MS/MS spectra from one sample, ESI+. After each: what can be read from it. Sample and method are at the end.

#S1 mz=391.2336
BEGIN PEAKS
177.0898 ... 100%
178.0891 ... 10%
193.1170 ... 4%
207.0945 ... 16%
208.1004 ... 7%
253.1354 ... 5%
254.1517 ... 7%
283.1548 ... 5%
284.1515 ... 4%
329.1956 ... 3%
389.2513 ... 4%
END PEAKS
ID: Likely Hexa(methoxymethyl)melamine, COCN(COC)c1nc(N(COC)COC)nc(N(COC)COC)n1 (C15H30N6O6, [M+H]+). Likely class: Organonitrogen compounds. RT = 9.0 min.
Peak formulas, by exact mass: 254.1517 C12H20N3O3+ (C3H11N3O3 lost)
Possible structures for C15H30N6O6 [M+H]+ (probability): Hexa(methoxymethyl)melamine, COCN(COC)c1nc(N(COC)COC)nc(N(COC)COC)n1 0.90; not listed 0.10

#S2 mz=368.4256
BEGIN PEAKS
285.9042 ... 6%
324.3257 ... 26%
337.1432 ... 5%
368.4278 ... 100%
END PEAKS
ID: Tentative composition C25H54N+. RT = 9.2 min

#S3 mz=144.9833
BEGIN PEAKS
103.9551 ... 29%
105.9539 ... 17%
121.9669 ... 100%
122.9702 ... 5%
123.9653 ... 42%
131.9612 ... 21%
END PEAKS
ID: Likely inorganic or metal-containing ion. RT = 9.2 min

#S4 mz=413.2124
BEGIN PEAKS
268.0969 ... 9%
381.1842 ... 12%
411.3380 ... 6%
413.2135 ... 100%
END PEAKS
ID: Likely Hexa(methoxymethyl)melamine, COCN(COC)c1nc(N(COC)COC)nc(N(COC)COC)n1 (C15H30N6O6, [M+Na]+). This scan alone may not settle the call. RT = 9.2 min.
Peak formulas, by exact mass: 381.1842 C14H26N6NaO5+ (CH4O lost); 413.2135 C15H30N6NaO6+ (precursor)
Possible structures for C15H30N6O6 [M+Na]+ (probability): Hexa(methoxymethyl)melamine, COCN(COC)c1nc(N(COC)COC)nc(N(COC)COC)n1 0.74; not listed 0.26

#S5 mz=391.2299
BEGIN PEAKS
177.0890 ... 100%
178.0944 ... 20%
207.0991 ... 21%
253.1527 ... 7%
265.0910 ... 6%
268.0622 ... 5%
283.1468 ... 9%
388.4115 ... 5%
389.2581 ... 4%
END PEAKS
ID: Likely Hexa(methoxymethyl)melamine, COCN(COC)c1nc(N(COC)COC)nc(N(COC)COC)n1 (C15H30N6O6, [M+H]+). Likely class: Organonitrogen compounds. RT = 9.5 min.
Peak formulas, by exact mass: 265.0910 C6H13N6O6+ (C9H18 lost)
Possible structures for C15H30N6O6 [M+H]+ (probability): Hexa(methoxymethyl)melamine, COCN(COC)c1nc(N(COC)COC)nc(N(COC)COC)n1 0.89; not listed 0.11

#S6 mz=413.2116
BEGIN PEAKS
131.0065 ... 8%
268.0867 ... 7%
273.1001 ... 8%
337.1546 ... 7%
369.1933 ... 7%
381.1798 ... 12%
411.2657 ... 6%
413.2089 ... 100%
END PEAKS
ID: Tentative composition C15H30N6NaO6+. RT = 9.8 min

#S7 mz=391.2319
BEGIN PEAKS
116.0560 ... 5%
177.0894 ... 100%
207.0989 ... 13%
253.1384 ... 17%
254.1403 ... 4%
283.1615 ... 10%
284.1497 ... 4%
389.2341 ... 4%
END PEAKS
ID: Likely formula C15H30N6O6 ([M+H]+, ion C15H31N6O6+). Likely class: Organonitrogen compounds. RT = 9.8 min.
Peak formulas, by exact mass: 253.1384 C9H21N2O6+ (C6H10N4 lost)
Possible structures for C15H30N6O6 [M+H]+ (probability): Hexa(methoxymethyl)melamine, COCN(COC)c1nc(N(COC)COC)nc(N(COC)COC)n1 0.30; not listed 0.70

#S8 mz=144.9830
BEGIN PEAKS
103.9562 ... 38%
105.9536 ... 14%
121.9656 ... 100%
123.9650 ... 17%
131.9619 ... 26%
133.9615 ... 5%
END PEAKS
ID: Likely inorganic or metal-containing ion. This scan alone may not settle the call. RT = 10.9 min

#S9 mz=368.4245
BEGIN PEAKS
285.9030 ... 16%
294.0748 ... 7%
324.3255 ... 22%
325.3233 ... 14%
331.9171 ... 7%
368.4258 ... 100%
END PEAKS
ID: Tentative composition C25H54N+. RT = 11.0 min

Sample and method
Material: retention time standard mix
Run type: standard
Study: 3D Nightshades Soils, Blanks, Standards
